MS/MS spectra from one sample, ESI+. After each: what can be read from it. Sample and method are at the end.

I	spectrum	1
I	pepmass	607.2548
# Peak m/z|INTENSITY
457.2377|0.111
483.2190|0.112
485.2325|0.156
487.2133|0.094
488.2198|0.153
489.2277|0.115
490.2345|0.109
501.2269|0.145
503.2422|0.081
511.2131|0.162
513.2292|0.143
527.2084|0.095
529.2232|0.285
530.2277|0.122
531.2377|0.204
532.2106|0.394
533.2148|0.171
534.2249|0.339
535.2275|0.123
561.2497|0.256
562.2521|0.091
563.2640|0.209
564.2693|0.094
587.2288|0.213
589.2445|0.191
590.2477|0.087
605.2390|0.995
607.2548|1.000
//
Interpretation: Ion C35H35N4O6+, likely [M+H]+ of C35H34N4O6; structure open. Eluted at 7.9 min.
Peaks:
607.2548 C35H35N4O6+ (precursor)
589.2445 C35H33N4O5+ loss of H2O
563.2640 C34H35N4O4+ loss of CO2
561.2497 C34H33N4O4+ loss of CH2O2
534.2249 C32H30N4O4+•
531.2377 C33H31N4O3+ loss of C2H4O3
529.2232 C33H29N4O3+ loss of C2H6O3
527.2084 C33H27N4O3+ loss of C2H8O3
483.2190 C32H27N4O+
Structure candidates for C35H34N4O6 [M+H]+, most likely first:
C=Cc1c(C)c2cc3nc(cc4[nH]c(cc5nc(cc1[nH]2)C(C)=C5CCC(=O)O)c(C)c4C=CC(=O)O)C(CCC(=O)O)=C3C, p=0.29
C=CC1=C(C)C2=NC1=CC1=NC(=CC3=NC(=C(CC(=O)OC)C4=NC(=C2)C(C)=C4CCC(=O)O)C(C(=O)O)=C3C)C(CC)=C1C (in silico), p=0.05
not listed, p=0.66

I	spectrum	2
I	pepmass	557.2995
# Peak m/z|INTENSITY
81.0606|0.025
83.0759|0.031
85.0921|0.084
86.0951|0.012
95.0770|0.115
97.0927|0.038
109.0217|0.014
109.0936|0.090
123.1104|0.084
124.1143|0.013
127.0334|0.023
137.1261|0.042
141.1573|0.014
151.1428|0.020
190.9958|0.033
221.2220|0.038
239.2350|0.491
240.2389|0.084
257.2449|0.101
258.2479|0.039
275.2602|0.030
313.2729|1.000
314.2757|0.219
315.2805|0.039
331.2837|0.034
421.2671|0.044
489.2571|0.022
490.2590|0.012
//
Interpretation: Tentatively the lipid SQMG 16:0 (C25H48O11S, [M+H]+). A better scan would help confirm this. Eluted at 7.3 min.
Peaks:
313.2729 C19H37O3+

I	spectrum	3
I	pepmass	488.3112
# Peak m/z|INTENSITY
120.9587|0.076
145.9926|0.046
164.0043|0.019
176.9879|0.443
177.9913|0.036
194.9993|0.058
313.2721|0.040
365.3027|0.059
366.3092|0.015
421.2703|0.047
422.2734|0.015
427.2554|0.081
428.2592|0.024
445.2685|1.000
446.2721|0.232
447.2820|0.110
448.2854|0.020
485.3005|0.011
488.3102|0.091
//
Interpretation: Tentatively the lipid LPE O-18:1 (C23H48NO6P, [M+Na]+). A better scan would help confirm this. Eluted at 7.3 min.
Peaks:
488.3102 C23H48NNaO6P+ (precursor)
445.2685 C21H43NaO6P+ loss of C2H5N
365.3027 C21H42NaO3+

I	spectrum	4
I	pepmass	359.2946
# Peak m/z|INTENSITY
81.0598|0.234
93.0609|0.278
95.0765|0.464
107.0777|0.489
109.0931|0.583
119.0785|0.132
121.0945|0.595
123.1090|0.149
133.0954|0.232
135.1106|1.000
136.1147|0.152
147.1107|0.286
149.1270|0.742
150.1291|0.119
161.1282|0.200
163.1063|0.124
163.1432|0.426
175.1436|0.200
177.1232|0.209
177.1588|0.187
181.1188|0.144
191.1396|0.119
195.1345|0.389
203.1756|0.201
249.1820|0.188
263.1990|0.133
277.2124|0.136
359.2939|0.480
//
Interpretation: Composition C24H39O2+; not identified further. Some main peaks are unassigned, so the spectrum may be mixed. Eluted at 7.3 min.

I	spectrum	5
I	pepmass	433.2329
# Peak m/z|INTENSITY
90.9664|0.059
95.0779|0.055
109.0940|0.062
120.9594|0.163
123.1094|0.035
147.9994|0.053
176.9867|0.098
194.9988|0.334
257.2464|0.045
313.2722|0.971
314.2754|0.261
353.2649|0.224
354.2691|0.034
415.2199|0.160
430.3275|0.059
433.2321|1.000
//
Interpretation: Composition C19H39NaO7P+; not identified further. Eluted at 7.5 min.

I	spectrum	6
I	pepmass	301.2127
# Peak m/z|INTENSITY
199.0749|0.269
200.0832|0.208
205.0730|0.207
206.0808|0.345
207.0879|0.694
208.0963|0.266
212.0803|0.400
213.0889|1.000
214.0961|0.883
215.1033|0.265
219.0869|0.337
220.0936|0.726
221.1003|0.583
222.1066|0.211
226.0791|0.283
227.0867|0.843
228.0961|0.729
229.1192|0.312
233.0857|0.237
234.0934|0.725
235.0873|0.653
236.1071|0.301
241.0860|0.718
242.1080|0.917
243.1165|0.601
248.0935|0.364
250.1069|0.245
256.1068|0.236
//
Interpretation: Tentative composition C18H30NaO2+. Another ion of the same compound would help confirm this. Some main peaks are unassigned, so the spectrum may be mixed. Eluted at 7.8 min.

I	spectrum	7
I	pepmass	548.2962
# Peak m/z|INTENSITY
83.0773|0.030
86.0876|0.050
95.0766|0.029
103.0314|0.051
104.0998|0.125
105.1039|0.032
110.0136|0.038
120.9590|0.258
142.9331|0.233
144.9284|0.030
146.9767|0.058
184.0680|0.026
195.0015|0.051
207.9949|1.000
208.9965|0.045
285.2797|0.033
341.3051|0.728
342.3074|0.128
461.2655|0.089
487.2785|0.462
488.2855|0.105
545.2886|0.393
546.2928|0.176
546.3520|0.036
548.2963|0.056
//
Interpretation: Composition C24H48NNaO9P+; not identified further. Eluted at 7.2 min.

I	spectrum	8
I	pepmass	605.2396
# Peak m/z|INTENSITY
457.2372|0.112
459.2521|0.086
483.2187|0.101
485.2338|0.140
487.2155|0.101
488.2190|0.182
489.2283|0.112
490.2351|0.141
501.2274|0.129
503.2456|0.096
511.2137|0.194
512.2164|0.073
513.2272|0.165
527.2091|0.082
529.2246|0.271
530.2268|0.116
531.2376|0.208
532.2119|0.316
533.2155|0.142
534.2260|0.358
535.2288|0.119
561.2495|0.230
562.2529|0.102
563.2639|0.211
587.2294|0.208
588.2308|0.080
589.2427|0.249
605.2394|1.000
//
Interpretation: Ion C35H33N4O6+, likely [M+H]+ of C35H32N4O6; structure open. Likely class: Tetrapyrroles and derivatives. Eluted at 7.9 min.
Peaks:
605.2394 C35H33N4O6+ (precursor)
587.2294 C35H31N4O5+ loss of H2O
561.2495 C34H33N4O4+ loss of CO2
532.2119 C34H30NO5+ loss of CH3N3O
531.2376 C33H31N4O3+ loss of C2H2O3
529.2246 C33H29N4O3+ loss of C2H4O3
527.2091 C33H27N4O3+ loss of C2H6O3
490.2351 C31H30N4O2+•
487.2155 C33H29NO3+•
Structure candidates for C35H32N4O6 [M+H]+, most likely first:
C=Cc1c(C)c2cc3nc(c4c5[nH]c(cc6nc(cc1[nH]2)C(C)=C6CC)c(C)c5C(=O)C4(O)C(=O)OC)C(C=CC(=O)O)=C3C, p=0.16
C=CC1=C(C)C2=CC3=NC(=CC4=NC(=CC5=NC(=CC1=N2)C(C)=C5CCC(=O)O)C(CCC(=O)O)=C4C)C(C)=C3C=CC(=O)O (in silico), p=0.08
not listed, p=0.76

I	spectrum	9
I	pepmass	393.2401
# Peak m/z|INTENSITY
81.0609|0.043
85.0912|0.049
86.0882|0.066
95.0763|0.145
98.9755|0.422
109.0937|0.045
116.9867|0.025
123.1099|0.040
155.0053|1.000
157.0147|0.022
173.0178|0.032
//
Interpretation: Composition C19H38O6P+; not identified further. A better scan would help confirm this. Eluted at 7.5 min.

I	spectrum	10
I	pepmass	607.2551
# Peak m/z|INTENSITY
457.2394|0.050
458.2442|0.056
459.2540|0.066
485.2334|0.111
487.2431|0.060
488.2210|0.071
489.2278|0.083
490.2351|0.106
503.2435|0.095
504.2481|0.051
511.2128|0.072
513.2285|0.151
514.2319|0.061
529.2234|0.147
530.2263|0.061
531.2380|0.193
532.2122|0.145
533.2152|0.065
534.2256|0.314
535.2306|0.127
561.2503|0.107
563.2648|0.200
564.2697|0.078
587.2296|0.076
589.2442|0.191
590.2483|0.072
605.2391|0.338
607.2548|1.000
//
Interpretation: Ion C35H35N4O6+, likely [M+H]+ of C35H34N4O6; structure open. Likely class: Tetrapyrroles and derivatives. Eluted at 7.8 min.
Peaks:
607.2548 C35H35N4O6+ (precursor)
589.2442 C35H33N4O5+ loss of H2O
563.2648 C34H35N4O4+ loss of CO2
561.2503 C34H33N4O4+ loss of CH2O2
532.2122 C34H30NO5+ loss of CH5N3O
531.2380 C33H31N4O3+ loss of C2H4O3
529.2234 C33H29N4O3+ loss of C2H6O3
488.2210 C33H30NO3+
457.2394 C31H29N4+
Structure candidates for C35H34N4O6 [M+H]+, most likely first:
C=Cc1c(C)c2cc3nc(cc4[nH]c(cc5nc(cc1[nH]2)C(C)=C5CCC(=O)O)c(C)c4C=CC(=O)O)C(CCC(=O)O)=C3C, p=0.29
C=CC1=C(C)C2=NC1=CC1=NC(=CC3=NC(=C(CC(=O)OC)C4=NC(=C2)C(C)=C4CCC(=O)O)C(C(=O)O)=C3C)C(CC)=C1C (in silico), p=0.05
not listed, p=0.66

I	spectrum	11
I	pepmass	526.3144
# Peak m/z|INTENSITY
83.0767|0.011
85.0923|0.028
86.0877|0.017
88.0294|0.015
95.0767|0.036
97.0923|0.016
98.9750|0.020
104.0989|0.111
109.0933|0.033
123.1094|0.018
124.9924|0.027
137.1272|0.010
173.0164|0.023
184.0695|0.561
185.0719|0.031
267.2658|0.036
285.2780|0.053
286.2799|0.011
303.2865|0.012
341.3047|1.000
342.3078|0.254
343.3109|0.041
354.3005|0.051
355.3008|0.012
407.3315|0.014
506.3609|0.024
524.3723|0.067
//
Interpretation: Composition C24H49NO9P+; not identified further. A better scan would help confirm this. Eluted at 7.2 min.
Peaks:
354.3005 C21H40NO3+
341.3047 C21H41O3+
285.2780 C18H37O2+

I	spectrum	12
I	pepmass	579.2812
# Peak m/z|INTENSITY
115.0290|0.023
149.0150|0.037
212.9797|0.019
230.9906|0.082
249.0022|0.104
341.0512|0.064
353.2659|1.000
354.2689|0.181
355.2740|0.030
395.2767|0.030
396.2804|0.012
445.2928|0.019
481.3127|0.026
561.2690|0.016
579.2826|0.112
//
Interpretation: Likely the lipid SQMG 16:0 (C25H48O11S, [M+Na]+). Eluted at 7.2 min.
Peaks:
579.2826 C25H48NaO11S+ (precursor)
353.2659 C19H38NaO4+
341.0512 C9H18NaO10S+

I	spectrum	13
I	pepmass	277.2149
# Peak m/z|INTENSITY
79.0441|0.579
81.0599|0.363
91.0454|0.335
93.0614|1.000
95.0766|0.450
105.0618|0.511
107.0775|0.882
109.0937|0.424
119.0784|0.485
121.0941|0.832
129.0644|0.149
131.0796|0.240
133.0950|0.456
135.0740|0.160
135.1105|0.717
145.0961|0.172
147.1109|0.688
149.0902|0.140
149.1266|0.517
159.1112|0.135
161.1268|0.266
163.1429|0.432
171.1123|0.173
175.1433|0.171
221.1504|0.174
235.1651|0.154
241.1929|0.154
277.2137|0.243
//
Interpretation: Tentative composition C18H29O2+. A better scan would help confirm this. Some main peaks are unassigned, so the spectrum may be mixed. Eluted at 7.4 min.

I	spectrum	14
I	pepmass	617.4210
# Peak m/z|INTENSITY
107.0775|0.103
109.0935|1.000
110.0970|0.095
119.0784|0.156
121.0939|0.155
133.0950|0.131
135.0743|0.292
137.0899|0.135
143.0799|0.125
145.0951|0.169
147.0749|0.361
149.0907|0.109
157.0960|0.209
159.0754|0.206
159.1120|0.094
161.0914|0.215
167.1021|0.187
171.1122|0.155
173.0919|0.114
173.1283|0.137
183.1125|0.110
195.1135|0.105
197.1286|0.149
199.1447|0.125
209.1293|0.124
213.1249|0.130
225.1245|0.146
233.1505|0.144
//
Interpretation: Composition C40H57O5+; not identified further. Another ion of the same compound would help confirm this. Some main peaks are unassigned, so the spectrum may be mixed. Eluted at 7.4 min.

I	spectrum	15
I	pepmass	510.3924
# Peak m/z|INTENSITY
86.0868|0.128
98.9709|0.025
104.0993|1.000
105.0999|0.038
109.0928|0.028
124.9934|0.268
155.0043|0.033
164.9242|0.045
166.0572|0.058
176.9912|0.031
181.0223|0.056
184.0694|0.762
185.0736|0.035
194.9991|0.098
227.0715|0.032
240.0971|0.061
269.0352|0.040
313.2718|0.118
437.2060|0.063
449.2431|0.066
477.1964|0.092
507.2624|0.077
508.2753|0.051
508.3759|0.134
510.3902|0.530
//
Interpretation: Composition C26H57NO6P+; not identified further. Some main peaks are unassigned, so the spectrum may be mixed. Eluted at 7.5 min.

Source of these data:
Sample origin: Kyphosus hawaiiensis
MS platform: maXis
Preparation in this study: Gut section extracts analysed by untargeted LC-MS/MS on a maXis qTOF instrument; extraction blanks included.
Sample metadata: treatment: Sargassum diet; setting: farmed; material: gut (foregut or midgut)
Title: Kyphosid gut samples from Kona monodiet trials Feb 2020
